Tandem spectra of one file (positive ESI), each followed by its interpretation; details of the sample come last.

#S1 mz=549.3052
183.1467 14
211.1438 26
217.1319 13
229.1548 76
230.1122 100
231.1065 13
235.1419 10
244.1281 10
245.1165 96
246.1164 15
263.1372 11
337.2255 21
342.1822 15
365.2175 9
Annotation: No annotation. Observed at 207 s.

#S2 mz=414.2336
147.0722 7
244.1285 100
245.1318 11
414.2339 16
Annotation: Likely formula C18H31N5O6 ([M+H]+, ion C18H32N5O6+). This scan alone may not settle the call. (p = 0.91). Observed at 78 s.
Possible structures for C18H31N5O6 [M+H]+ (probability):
CCC(C)C(NC(=O)CN)C(=O)N1CCCC1C(=O)NC(CCC(N)=O)C(=O)O (in silico) (0.14)
CC(C)CC(NC(=O)CN)C(=O)N1CCCC1C(=O)NC(CCC(N)=O)C(=O)O (in silico) (0.05)
none of these (0.81)
Assigned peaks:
414.2339 C18H32N5O6+ (precursor)
244.1285 C10H18N3O4+ loss of C8H14N2O2

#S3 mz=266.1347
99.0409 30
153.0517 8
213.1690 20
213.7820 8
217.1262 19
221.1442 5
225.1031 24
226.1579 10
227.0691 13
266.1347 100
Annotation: Best ion formula, uncertain: C12H21NNaO4+. This ion alone may not settle the call. Observed at 271 s.

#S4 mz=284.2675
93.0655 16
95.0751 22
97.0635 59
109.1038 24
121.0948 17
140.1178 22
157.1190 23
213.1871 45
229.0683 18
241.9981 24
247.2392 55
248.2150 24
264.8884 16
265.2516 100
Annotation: Best ion formula, uncertain: C18H35O2+. The selected precursor is its M+1 isotope peak. (p = 0.64). Observed at 382 s.

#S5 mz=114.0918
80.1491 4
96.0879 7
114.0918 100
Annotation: Best ion formula, uncertain: C6H12NO+. Possibly formed in the source. Observed at 540 s.

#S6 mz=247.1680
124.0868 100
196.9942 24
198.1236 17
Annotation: Best ion formula, uncertain: C12H19N6+. This scan alone may not settle the call. (p = 0.71). Observed at 396 s.
Assigned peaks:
124.0868 C6H10N3+ loss of C6H9N3

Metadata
Organism or sample type: Staphylococcus epidermidis
Mass spectrometer: maXis
Setting: healthy human skin isolate
Extract: methanol
Medium: Tryptic Soy Broth
Material: bacterial culture supernatant extract
Title: Staphylococcus healthy skin isolates
Accession: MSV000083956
